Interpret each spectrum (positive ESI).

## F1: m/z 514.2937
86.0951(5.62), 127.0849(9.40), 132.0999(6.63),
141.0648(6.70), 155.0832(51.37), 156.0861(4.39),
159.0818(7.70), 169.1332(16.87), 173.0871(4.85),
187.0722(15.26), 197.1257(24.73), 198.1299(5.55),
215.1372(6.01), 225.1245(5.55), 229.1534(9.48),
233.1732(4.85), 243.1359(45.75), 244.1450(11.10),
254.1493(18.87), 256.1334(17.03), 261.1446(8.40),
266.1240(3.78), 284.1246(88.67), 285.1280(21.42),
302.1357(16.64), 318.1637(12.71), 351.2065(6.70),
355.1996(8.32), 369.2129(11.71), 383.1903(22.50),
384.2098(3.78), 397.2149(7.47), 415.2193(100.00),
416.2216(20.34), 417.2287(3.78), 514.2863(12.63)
Ion C23H40N5O8+, likely [M+H]+ of C23H39N5O8; structure open. A better scan would help confirm this. Estimated probability 0.83. RT 2.3 min.
Peak formulas, by exact mass: m/z 86.0951 C5H12N+; m/z 141.0648 C6H9N2O2+; m/z 155.0832 C7H11N2O2+; m/z 159.0818 C11H11O+; m/z 169.1332 C9H17N2O+; m/z 187.0722 C7H11N2O4+; m/z 197.1257 C5H17N4O4+; m/z 225.1245 C11H17N2O3+; m/z 229.1534 C11H21N2O3+; m/z 244.1450 C14H18N3O+; m/z 254.1493 C12H20N3O3+; m/z 256.1334 C16H18NO2+; m/z 261.1446 C11H21N2O5+; m/z 284.1246 C12H18N3O5+; m/z 302.1357 C12H20N3O6+; m/z 383.1903 C17H27N4O6+; m/z 415.2193 C18H31N4O7+ (loss of C5H9NO); m/z 514.2863 C23H40N5O8+ precursor

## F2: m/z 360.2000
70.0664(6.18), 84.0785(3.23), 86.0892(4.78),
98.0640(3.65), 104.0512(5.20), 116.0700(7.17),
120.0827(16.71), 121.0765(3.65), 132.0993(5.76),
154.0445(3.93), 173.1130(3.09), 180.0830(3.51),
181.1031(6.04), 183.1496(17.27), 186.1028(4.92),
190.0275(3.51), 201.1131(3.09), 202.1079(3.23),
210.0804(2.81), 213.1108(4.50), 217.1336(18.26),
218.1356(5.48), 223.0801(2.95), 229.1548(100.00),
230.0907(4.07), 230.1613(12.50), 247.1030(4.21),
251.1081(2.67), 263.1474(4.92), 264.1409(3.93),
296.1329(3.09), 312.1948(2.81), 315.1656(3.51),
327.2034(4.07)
Tentative composition C16H30N3O4S+. A better scan would help confirm this. Estimated probability 0.57. RT 2.3 min.
Candidates for C16H29N3O4S [M+H]+, with the chance of each: Met-Pro-Ile, CCC(C)C(NC(=O)C1CCCN1C(=O)C(N)CCSC)C(=O)O, p=0.21; Met-Pro-Leu, CSCCC(N)C(=O)N1CCCC1C(=O)NC(CC(C)C)C(=O)O, p=0.05; CSCCC(N)C(=O)N1CCC(C(=O)NC(C(=O)O)C(C)C)CC1, p=0.03; none of these, p=0.71
Peak formulas, by exact mass: m/z 70.0664 C4H8N+; m/z 116.0700 C5H10NO2+; m/z 120.0827 C5H14NS+; m/z 183.1496 C10H19N2O+; m/z 186.1028 C11H12N3+; m/z 213.1108 C11H17O4+; m/z 217.1336 C13H17N2O+; m/z 229.1548 C11H21N2O3+

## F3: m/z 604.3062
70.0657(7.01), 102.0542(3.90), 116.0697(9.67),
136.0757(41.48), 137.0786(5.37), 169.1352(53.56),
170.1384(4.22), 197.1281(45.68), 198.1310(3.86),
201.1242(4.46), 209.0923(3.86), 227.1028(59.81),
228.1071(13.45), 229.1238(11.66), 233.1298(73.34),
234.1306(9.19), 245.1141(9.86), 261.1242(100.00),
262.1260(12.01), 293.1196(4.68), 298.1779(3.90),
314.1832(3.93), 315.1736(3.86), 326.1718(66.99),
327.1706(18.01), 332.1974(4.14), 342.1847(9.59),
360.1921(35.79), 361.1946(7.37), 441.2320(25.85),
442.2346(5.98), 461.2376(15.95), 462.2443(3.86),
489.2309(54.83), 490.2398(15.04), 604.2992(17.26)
[M+H]+ of C29H41N5O9; probably beta-casochemotide-1, CC(C)C(NC(=O)C1CCCN1C(=O)C(N)Cc1ccc(O)cc1)C(=O)NC(CCC(=O)O)C(=O)N1CCCC1C(=O)O or a near isomer. Estimated probability 0.74. RT 2.3 min.
Candidates for C29H41N5O9 [M+H]+, with the chance of each: beta-casochemotide-1, CC(C)C(NC(=O)C1CCCN1C(=O)C(N)Cc1ccc(O)cc1)C(=O)NC(CCC(=O)O)C(=O)N1CCCC1C(=O)O, p=0.74; none of these, p=0.26
Peak formulas, by exact mass: m/z 70.0657 C4H8N+; m/z 116.0697 C5H10NO2+; m/z 136.0757 C8H10NO+; m/z 169.1352 C9H17N2O+; m/z 197.1281 C10H17N2O2+; m/z 201.1242 C9H17N2O3+; m/z 227.1028 C10H15N2O4+; m/z 229.1238 C15H17O2+; m/z 245.1141 C10H17N2O5+; m/z 461.2376 C23H33N4O6+; m/z 489.2309 C24H33N4O7+; m/z 604.2992 C29H42N5O9+ precursor

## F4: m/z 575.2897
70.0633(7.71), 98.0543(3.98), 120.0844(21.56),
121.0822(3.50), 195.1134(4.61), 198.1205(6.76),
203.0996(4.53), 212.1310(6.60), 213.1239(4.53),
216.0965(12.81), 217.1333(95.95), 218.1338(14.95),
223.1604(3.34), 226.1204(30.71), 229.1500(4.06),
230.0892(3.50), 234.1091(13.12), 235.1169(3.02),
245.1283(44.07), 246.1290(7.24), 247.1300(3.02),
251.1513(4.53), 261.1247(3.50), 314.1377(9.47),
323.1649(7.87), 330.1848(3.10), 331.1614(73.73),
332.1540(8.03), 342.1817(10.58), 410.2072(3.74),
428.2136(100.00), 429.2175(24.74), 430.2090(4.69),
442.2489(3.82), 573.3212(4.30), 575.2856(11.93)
Tentative composition C27H39N6O8+. A better scan would help confirm this. Estimated probability 0.67. RT 2.3 min.
Candidates for C27H38N6O8 [M+H]+, with the chance of each: NC(=O)CCC(NC(=O)C1CCCN1C(=O)C1CCCN1C(=O)C(N)Cc1ccccc1)C(=O)NC(CO)C(=O)O, p=0.48; none of these, p=0.52
Peak formulas, by exact mass: m/z 70.0633 C4H8N+; m/z 195.1134 C10H15N2O2+; m/z 213.1239 C10H17N2O3+; m/z 216.0965 C8H14N3O4+; m/z 217.1333 C13H17N2O+; m/z 234.1091 C8H16N3O5+; m/z 245.1283 C14H17N2O2+; m/z 332.1540 C12H22N5O6+; m/z 575.2856 C27H39N6O8+ precursor

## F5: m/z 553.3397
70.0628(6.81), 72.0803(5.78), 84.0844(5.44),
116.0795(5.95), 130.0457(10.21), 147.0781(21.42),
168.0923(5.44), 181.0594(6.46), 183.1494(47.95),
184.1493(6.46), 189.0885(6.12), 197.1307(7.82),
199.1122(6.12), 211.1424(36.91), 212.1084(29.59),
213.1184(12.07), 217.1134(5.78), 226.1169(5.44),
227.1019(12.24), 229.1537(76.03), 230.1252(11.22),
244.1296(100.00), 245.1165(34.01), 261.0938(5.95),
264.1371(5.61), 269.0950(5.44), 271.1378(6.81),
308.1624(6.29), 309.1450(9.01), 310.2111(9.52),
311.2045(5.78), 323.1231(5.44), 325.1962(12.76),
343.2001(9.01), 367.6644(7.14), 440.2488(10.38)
Ion C26H45N6O7+, likely [M+H]+ of C26H44N6O7; structure open. A better scan would help confirm this. Estimated probability 0.82. RT 2.3 min.
Candidates for C26H44N6O7 [M+H]+, with the chance of each: CC(C)CC(N)C(=O)N1CCCC1C(=O)NC(C(=O)N1CCCC1C(=O)NC(CCC(N)=O)C(=O)O)C(C)C, p=0.30; CCC(C)C(N)C(=O)N1CCCC1C(=O)NC(C(=O)N1CCCC1C(=O)NC(CCC(N)=O)C(=O)O)C(C)C (in silico), p=0.05; none of these, p=0.65
Peak formulas, by exact mass: m/z 72.0803 C4H10N+; m/z 147.0781 C5H11N2O3+; m/z 183.1494 C10H19N2O+; m/z 199.1122 C14H15O+; m/z 212.1084 C14H14NO+; m/z 213.1184 C5H17N4O5+; m/z 229.1537 C11H21N2O3+; m/z 230.1252 C8H16N5O3+; m/z 244.1296 C10H18N3O4+; m/z 308.1624 C15H22N3O4+; m/z 309.1450 C15H21N2O5+; m/z 323.1231 C15H19N2O6+; m/z 440.2488 C20H34N5O6+

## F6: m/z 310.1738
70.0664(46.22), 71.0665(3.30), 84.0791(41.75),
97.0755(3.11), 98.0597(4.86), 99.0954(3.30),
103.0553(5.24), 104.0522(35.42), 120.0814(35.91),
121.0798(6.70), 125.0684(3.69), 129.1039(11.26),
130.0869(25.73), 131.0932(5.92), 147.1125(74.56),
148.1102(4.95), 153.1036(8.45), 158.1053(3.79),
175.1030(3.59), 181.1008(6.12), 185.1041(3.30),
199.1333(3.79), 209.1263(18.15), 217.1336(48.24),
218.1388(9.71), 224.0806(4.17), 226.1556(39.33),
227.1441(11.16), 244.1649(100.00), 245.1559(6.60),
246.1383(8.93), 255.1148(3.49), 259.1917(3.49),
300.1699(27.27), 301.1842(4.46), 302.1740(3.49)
Tentative composition C19H21FN3+. A better scan would help confirm this. Much of the strong signal is not assigned to this ion. RT 2.4 min.

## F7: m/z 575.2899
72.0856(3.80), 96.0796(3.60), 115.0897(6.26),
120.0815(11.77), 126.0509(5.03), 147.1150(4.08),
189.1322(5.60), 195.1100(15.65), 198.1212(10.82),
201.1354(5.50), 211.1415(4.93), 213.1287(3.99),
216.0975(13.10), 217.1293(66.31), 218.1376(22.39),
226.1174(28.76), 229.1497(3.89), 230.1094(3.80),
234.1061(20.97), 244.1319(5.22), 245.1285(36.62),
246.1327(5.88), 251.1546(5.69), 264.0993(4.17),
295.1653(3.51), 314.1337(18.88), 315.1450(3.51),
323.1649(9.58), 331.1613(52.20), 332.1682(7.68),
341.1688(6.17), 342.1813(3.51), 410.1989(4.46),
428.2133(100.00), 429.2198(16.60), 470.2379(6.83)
Tentative composition C27H39N6O8+. A better scan would help confirm this. Estimated probability 0.69. RT 2.4 min.
Candidates for C27H38N6O8 [M+H]+, with the chance of each: NC(=O)CCC(NC(=O)C1CCCN1C(=O)C1CCCN1C(=O)C(N)Cc1ccccc1)C(=O)NC(CO)C(=O)O, p=0.48; none of these, p=0.52
Peak formulas, by exact mass: m/z 120.0815 C8H10N+; m/z 147.1150 C11H15+; m/z 201.1354 C8H17N4O2+; m/z 211.1415 C6H19N4O4+; m/z 216.0975 C8H14N3O4+; m/z 217.1293 C8H17N4O3+; m/z 226.1174 C10H16N3O3+; m/z 234.1061 C8H16N3O5+; m/z 245.1285 C14H17N2O2+; m/z 251.1546 C17H19N2+; m/z 470.2379 C24H32N5O5+

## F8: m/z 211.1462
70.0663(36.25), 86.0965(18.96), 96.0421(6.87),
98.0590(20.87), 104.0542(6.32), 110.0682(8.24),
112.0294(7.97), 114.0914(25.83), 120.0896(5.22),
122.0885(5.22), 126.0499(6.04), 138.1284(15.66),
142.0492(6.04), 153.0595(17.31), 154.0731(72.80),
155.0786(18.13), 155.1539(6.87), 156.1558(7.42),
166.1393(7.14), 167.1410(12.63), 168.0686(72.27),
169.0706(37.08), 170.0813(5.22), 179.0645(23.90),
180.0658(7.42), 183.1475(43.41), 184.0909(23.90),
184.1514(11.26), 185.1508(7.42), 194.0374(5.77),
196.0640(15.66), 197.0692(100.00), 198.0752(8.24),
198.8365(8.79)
Tentative composition C11H19N2O2+. A better scan would help confirm this. Much of the strong signal is not assigned to this ion. RT 2.4 min.

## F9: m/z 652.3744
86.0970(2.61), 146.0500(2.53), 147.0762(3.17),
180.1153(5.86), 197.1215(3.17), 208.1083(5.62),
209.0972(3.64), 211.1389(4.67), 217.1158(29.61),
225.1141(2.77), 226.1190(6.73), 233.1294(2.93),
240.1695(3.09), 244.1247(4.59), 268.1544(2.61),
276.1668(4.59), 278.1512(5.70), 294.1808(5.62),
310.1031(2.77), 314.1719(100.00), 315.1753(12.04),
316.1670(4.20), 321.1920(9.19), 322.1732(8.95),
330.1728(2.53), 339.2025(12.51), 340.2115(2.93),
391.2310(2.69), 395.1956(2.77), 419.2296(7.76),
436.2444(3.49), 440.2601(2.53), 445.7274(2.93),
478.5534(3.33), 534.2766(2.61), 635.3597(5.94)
Tentative composition C30H50N7O9+. A better scan would help confirm this. Estimated probability 0.78. RT 2.4 min.
Peak formulas, by exact mass: m/z 208.1083 C10H14N3O2+; m/z 211.1389 C6H19N4O4+; m/z 226.1190 C10H16N3O3+; m/z 244.1247 C5H18N5O6+; m/z 276.1668 C10H22N5O4+; m/z 294.1808 C15H24N3O3+

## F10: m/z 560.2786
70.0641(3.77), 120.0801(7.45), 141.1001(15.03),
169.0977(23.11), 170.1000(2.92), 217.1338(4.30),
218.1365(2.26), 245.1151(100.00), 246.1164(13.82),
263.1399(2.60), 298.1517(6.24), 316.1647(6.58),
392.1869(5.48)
[M+H]+ of C27H37N5O8; probably CC(N)C(=O)N1CCCC1C(=O)NC(Cc1ccccc1)C(=O)N1CCCC1C(=O)NC(CCC(=O)O)C(=O)O or a near isomer. Class: Polypeptides. Estimated probability 0.78. RT 2.4 min.
Candidates for C27H37N5O8 [M+H]+, with the chance of each: CC(N)C(=O)N1CCCC1C(=O)NC(Cc1ccccc1)C(=O)N1CCCC1C(=O)NC(CCC(=O)O)C(=O)O, p=0.78; none of these, p=0.22
Peak formulas, by exact mass: m/z 120.0801 C8H10N+; m/z 169.0977 C8H13N2O2+; m/z 217.1338 C13H17N2O+; m/z 392.1869 C24H26NO4+

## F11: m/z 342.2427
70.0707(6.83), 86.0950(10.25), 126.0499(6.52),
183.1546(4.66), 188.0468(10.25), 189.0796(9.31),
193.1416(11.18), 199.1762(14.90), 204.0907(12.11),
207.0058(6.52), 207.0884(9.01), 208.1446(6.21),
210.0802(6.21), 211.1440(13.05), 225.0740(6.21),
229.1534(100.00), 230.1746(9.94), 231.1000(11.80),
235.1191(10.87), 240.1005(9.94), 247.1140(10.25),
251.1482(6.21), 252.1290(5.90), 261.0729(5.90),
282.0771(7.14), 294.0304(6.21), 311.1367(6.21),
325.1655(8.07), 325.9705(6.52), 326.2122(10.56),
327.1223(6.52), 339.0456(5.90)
Tentatively diprotin A, CCC(C)C(N)C(=O)N1CCCC1C(=O)NC(C(=O)O)C(C)CC or a related isomer (C17H31N3O4, [M+H]+). A better scan would help confirm this. Estimated probability 0.52. RT 2.4 min.
Candidates for C17H31N3O4 [M+H]+, with the chance of each: diprotin A, CCC(C)C(N)C(=O)N1CCCC1C(=O)NC(C(=O)O)C(C)CC, p=0.17; Leu-Pro-Ile, CCC(C)C(NC(=O)C1CCCN1C(=O)C(N)CC(C)C)C(=O)O, p=0.03; Ile-Pro-Leu, CCC(C)C(N)C(=O)N1CCCC1C(=O)NC(CC(C)C)C(=O)O, p=0.03; none of these, p=0.77
Peak formulas, by exact mass: m/z 86.0950 C5H12N+; m/z 208.1446 C11H18N3O+; m/z 211.1440 C11H19N2O2+; m/z 229.1534 C11H21N2O3+; m/z 230.1746 C12H24NO3+

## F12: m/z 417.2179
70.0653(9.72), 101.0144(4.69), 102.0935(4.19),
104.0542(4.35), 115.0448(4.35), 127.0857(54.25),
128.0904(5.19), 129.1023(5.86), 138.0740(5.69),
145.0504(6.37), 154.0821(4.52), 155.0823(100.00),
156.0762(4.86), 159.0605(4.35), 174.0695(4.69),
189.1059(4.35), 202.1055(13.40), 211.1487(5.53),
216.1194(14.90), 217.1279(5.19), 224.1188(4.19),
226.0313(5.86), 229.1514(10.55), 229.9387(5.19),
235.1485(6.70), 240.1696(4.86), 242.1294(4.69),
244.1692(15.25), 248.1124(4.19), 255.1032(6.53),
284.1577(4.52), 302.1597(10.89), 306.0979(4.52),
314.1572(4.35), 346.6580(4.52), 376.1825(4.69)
Ion C21H29N4O5+, likely [M+H]+ of C21H28N4O5; structure open. Class: Polypeptides. A better scan would help confirm this. Estimated probability 0.86. RT 2.4 min.
Candidates for C21H28N4O5 [M+H]+, with the chance of each: NCC(=O)N1CCCC1C(=O)NC(Cc1ccccc1)C(=O)N1CCCC1C(=O)O (in silico), p=0.12; none of these, p=0.88
Peak formulas, by exact mass: m/z 70.0653 C4H8N+; m/z 127.0857 C6H11N2O+; m/z 129.1023 C6H13N2O+; m/z 154.0821 C3H12N3O4+; m/z 155.0823 C7H11N2O2+; m/z 156.0762 C6H10N3O2+; m/z 211.1487 C16H19+; m/z 217.1279 C8H17N4O3+; m/z 224.1188 C14H14N3+; m/z 235.1485 C18H19+; m/z 240.1696 C12H22N3O2+; m/z 242.1294 C14H16N3O+; m/z 244.1692 C16H22NO+; m/z 255.1032 C16H15O3+; m/z 284.1577 C13H22N3O4+; m/z 376.1825 C19H26N3O5+ (loss of C2H3N)

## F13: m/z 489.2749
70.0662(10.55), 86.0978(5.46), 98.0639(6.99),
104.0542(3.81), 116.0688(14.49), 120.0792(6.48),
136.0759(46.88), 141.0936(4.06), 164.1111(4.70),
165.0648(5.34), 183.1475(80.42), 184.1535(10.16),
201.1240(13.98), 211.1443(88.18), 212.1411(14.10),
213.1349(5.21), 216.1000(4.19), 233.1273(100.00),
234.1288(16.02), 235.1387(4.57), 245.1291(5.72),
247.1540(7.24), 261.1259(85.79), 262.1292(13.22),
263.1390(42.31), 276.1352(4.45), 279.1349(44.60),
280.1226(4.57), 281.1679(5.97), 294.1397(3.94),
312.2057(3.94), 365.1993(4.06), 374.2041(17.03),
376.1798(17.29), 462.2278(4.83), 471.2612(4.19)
Tentatively CC(C)CC(N)C(=O)N1CCCC1C(=O)NC(Cc1ccc(O)cc1)C(=O)N1CCCC1C(=O)O or a related isomer (C25H36N4O6, [M+H]+). Estimated probability 0.52. RT 2.5 min.
Candidates for C25H36N4O6 [M+H]+, with the chance of each: CC(C)CC(N)C(=O)N1CCCC1C(=O)NC(Cc1ccc(O)cc1)C(=O)N1CCCC1C(=O)O, p=0.34; CCC(C)C(N)C(=O)N1CCCC1C(=O)NC(Cc1ccc(O)cc1)C(=O)N1CCCC1C(=O)O (in silico), p=0.06; none of these, p=0.60
Peak formulas, by exact mass: m/z 70.0662 C4H8N+; m/z 86.0978 C5H12N+; m/z 120.0792 C8H10N+; m/z 136.0759 C8H10NO+; m/z 165.0648 C8H9N2O2+; m/z 183.1475 C10H19N2O+; m/z 201.1240 C9H17N2O3+; m/z 211.1443 C11H19N2O2+; m/z 213.1349 C9H17N4O2+; m/z 233.1273 C13H17N2O2+; m/z 235.1387 C8H19N4O4+; m/z 245.1291 C14H17N2O2+; m/z 263.1390 C14H19N2O3+; m/z 276.1352 C14H18N3O3+; m/z 374.2041 C20H28N3O4+; m/z 471.2612 C25H35N4O5+ (loss of H2O)

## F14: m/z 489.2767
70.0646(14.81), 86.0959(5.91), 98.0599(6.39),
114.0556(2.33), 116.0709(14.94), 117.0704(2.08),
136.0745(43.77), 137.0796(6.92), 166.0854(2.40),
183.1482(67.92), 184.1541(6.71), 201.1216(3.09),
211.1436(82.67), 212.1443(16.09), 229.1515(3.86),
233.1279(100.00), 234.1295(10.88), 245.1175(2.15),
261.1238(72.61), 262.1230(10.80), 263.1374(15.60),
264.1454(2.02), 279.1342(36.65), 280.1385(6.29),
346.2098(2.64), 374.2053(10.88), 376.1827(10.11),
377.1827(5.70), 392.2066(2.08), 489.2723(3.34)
Tentatively CC(C)CC(N)C(=O)N1CCCC1C(=O)NC(Cc1ccc(O)cc1)C(=O)N1CCCC1C(=O)O or a related isomer (C25H36N4O6, [M+H]+). A better scan would help confirm this. Estimated probability 0.52. RT 2.5 min.
Candidates for C25H36N4O6 [M+H]+, with the chance of each: CC(C)CC(N)C(=O)N1CCCC1C(=O)NC(Cc1ccc(O)cc1)C(=O)N1CCCC1C(=O)O, p=0.27; CCC(C)C(N)C(=O)N1CCCC1C(=O)NC(Cc1ccc(O)cc1)C(=O)N1CCCC1C(=O)O (in silico), p=0.04; none of these, p=0.69
Peak formulas, by exact mass: m/z 70.0646 C4H8N+; m/z 86.0959 C5H12N+; m/z 98.0599 C5H8NO+; m/z 116.0709 C5H10NO2+; m/z 136.0745 C8H10NO+; m/z 183.1482 C10H19N2O+; m/z 211.1436 C11H19N2O2+; m/z 233.1279 C13H17N2O2+; m/z 261.1238 C14H17N2O3+; m/z 262.1230 C18H16NO+; m/z 279.1342 C14H19N2O4+; m/z 374.2053 C20H28N3O4+; m/z 376.1827 C19H26N3O5+; m/z 489.2723 C25H37N4O6+ precursor

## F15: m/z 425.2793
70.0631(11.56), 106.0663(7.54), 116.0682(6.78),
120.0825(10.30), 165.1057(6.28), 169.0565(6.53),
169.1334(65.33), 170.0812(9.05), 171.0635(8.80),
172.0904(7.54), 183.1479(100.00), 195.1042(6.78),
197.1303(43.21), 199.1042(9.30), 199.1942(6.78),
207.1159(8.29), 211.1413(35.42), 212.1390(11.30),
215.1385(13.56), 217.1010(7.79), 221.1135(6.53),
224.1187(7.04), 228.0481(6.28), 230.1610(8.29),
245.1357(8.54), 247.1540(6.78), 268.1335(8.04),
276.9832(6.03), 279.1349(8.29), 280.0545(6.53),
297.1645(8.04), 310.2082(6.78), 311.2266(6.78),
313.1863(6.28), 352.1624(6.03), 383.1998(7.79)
Ion C21H37N4O5+, likely [M+H]+ of C21H36N4O5; structure open. A better scan would help confirm this. Estimated probability 0.86. RT 2.5 min.
Candidates for C21H36N4O5 [M+H]+, with the chance of each: CC(C)CC(N)C(=O)N1CCCC1C(=O)NC(C(=O)N1CCCC1C(=O)O)C(C)C (in silico), p=0.12; CCC(C)C(N)C(=O)N1CCCC1C(=O)NC(C(=O)N1CCCC1C(=O)O)C(C)C (in silico), p=0.04; none of these, p=0.84
Peak formulas, by exact mass: m/z 106.0663 C7H8N+; m/z 120.0825 C8H10N+; m/z 169.1334 C9H17N2O+; m/z 170.0812 C8H12NO3+; m/z 183.1479 C10H19N2O+; m/z 199.1042 C4H15N4O5+; m/z 207.1159 C16H15+; m/z 211.1413 C6H19N4O4+; m/z 212.1390 C10H18N3O2+; m/z 215.1385 C10H19N2O3+; m/z 217.1010 C17H13+; m/z 221.1135 C8H17N2O5+; m/z 224.1187 C14H14N3+; m/z 245.1357 C12H21O5+; m/z 279.1349 C14H19N2O4+; m/z 313.1863 C14H25N4O4+

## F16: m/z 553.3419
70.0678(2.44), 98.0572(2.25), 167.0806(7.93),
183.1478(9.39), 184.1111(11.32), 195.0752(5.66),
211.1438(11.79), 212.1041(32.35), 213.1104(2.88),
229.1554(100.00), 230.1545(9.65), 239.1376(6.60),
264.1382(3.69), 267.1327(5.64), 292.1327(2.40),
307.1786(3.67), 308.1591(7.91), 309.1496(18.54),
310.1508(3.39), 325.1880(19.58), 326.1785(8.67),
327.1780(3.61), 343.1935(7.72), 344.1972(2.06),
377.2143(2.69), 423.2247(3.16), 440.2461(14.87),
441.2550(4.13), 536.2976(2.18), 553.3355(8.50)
Ion C26H45N6O7+, likely [M+H]+ of C26H44N6O7; structure open. A better scan would help confirm this. Estimated probability 0.78. RT 2.5 min.
Peak formulas, by exact mass: m/z 167.0806 C8H11N2O2+; m/z 184.1111 C13H14N+; m/z 195.0752 C9H11N2O3+; m/z 211.1438 C11H19N2O2+; m/z 212.1041 C9H14N3O3+; m/z 229.1554 C11H21N2O3+; m/z 230.1545 C15H20NO+; m/z 309.1496 C9H21N6O6+; m/z 325.1880 C15H25N4O4+; m/z 440.2461 C20H34N5O6+; m/z 441.2550 C22H37N2O7+; m/z 553.3355 C26H45N6O7+ precursor

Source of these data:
Source: Pseudomonas aeruginosa
Acquired on: microTOF LC
Preparation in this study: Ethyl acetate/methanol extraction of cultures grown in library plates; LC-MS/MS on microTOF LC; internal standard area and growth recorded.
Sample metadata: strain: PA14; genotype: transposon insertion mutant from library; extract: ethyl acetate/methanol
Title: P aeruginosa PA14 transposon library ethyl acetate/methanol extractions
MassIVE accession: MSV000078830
